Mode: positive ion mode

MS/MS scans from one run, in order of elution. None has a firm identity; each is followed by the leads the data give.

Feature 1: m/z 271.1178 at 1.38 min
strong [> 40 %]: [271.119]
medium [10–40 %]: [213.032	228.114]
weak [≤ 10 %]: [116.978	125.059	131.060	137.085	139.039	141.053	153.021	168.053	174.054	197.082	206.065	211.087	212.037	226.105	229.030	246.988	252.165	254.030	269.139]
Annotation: Mass differences fit C6H10O4 to 125.059. Low-mass fragments fit 139.039 C7H7O3+, 131.060 C8H7N2+.

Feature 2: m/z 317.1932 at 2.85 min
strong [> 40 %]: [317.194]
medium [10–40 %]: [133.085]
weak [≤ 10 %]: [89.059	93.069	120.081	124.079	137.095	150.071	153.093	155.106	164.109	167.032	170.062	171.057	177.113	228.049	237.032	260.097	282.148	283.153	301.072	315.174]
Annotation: Low-mass fragments fit 93.069 C7H9+.

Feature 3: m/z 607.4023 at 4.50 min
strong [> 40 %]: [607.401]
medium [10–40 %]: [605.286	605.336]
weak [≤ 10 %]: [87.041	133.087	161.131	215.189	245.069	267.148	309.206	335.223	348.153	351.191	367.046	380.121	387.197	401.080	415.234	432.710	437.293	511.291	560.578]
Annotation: Best ion formula, uncertain: C29H60NaO11+. Another ion of the same compound would help confirm this.

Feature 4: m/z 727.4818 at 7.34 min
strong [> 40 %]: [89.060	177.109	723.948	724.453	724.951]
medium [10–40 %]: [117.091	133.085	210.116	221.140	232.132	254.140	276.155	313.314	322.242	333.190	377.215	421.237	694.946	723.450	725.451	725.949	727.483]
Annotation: Low-mass fragments fit 117.091 C6H13O2+, 89.060 C4H9O2+. Commonly read as 89.060 (polyethylene glycol unit), though other structures fit.

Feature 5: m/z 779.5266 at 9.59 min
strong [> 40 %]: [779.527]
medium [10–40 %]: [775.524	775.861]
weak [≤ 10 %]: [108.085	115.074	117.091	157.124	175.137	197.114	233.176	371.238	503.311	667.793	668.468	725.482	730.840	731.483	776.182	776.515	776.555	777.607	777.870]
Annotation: Low-mass fragments fit 117.091 C6H13O2+.

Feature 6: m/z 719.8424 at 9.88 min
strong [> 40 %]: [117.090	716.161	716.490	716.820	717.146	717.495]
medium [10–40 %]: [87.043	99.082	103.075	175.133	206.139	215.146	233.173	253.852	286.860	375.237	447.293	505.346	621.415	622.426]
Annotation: Low-mass fragments fit 103.075 C5H11O2+, 87.043 C4H7O2+.

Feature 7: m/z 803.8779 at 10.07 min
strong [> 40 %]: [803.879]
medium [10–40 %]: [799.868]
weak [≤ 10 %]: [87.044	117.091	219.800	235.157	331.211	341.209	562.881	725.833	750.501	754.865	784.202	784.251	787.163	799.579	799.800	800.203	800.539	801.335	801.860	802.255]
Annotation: Low-mass fragments fit 117.091 C6H13O2+, 87.044 C4H7O2+.
